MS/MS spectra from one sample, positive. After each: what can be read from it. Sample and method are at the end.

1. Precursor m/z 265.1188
• 93.0703 25 = C7H9+
• 99.0445 26 = C5H7O2+
• 109.0651 21 = C7H9O+
• 117.0701 42 = C9H9+
• 145.0649 79 = C10H9O+
• 173.0598 100 = C11H9O2+ (loss of C2H8N2O2)
• 190.0626 37 = C11H10O3+•
• 205.0859 88 = C12H13O3+ (loss of CH4N2O)
• 217.0859 58
• 247.1326 31
Annotation: Best ion formula, uncertain: C13H17N2O4+. (p = 0.60). Observed at 211 s.

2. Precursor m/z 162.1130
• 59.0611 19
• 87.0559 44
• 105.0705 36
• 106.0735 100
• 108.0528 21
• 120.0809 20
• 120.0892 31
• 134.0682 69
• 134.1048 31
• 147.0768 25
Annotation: Composition C7H16NO3+; not identified further. A better scan would help confirm this. Observed at 212 s.

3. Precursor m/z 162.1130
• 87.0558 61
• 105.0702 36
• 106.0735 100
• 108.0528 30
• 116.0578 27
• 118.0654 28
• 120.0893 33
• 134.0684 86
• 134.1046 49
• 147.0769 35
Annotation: Best ion formula, uncertain: C7H16NO3+. Observed at 211 s.

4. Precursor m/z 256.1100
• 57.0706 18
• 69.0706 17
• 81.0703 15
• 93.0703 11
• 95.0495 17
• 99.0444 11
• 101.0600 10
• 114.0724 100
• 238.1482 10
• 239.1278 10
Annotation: By mass alone: 93.0703 C7H9+, 81.0703 C6H9+, 69.0706 C5H9+, 57.0706 C4H9+. Observed at 211 s.

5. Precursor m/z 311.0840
• 69.0341 44 = C4H5O+
• 93.0703 46 = C7H9+
• 95.0860 42 = C7H11+
• 97.0652 47 = C6H9O+
• 99.0445 40 = C5H7O2+
• 107.0858 48 = C8H11+
• 125.0599 87 = C7H9O2+
• 125.0963 55 = C8H13O+
• 209.1172 100 = C10H15N3O2+•
• 293.1728 47
Annotation: [M+H]+ of C12H14N4O4S; a weak lead is Sulfadimethoxine, COc1cc(NS(=O)(=O)c2ccc(N)cc2)nc(OC)n1 or something close to it. A better scan would help confirm this. (p = 0.63). Observed at 212 s.
Chance of each structure for C12H14N4O4S [M+H]+: Sulfadimethoxine, COc1cc(NS(=O)(=O)c2ccc(N)cc2)nc(OC)n1: 27% | Sulfadoxine, COc1ncnc(NS(=O)(=O)c2ccc(N)cc2)c1OC: 6% | sulphamoprine, COc1cc(OC)nc(NS(=O)(=O)c2ccc(N)cc2)n1: 4% | other: 63%

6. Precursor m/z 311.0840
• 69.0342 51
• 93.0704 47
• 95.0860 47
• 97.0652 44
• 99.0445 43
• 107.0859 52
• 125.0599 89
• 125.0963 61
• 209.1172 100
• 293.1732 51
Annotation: By mass alone: 107.0859 C8H11+, 95.0860 C7H11+, 93.0704 C7H9+, 69.0342 C4H5O+. Observed at 211 s.

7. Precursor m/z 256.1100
• 55.0550 27 = C4H7+
• 57.0707 26 = C4H9+
• 81.0705 36 = C6H9+
• 93.0703 33 = C7H9+
• 95.0496 43 = C6H7O+
• 99.0443 29 = C5H7O2+
• 101.0601 37 = C5H9O2+
• 114.0723 100
• 221.1173 29
• 239.1273 47
Annotation: Best ion formula, uncertain: C13H19ClNO2+. This spectrum alone may not be enough to confirm it. (p = 0.50). Observed at 212 s.
Chance of each structure for C13H18ClNO2 [M+H]+: Radafaxine, CC1NC(C)(C)COC1(O)c1cccc(Cl)c1: 12% | hydroxybupropion, CC(NC(C)(C)CO)C(=O)c1cccc(Cl)c1: 3% | other: 85%

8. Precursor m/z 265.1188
• 93.0703 57 = C7H9+
• 95.0496 41 = C6H7O+
• 99.0444 53 = C5H7O2+
• 109.0651 46 = C7H9O+
• 117.0702 55 = C9H9+
• 145.0649 94 = C10H9O+
• 173.0598 100 = C11H9O2+ (loss of C2H8N2O2)
• 205.0860 94 = C12H13O3+ (loss of CH4N2O)
• 217.0859 62
• 247.1329 64
Annotation: Best ion formula, uncertain: C13H17N2O4+. (p = 0.60). Observed at 211 s.

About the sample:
Source given for the study: chemicals
MS platform: Q Exactive Plus
Preparation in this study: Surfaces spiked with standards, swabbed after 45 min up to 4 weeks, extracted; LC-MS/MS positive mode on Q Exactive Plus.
Time: 45 min
Setting: Bench surface
Material: phenylacetyl L-glutamine
Dose: 50 uM
Project: Swabbing Project Massive Documents data
Tags: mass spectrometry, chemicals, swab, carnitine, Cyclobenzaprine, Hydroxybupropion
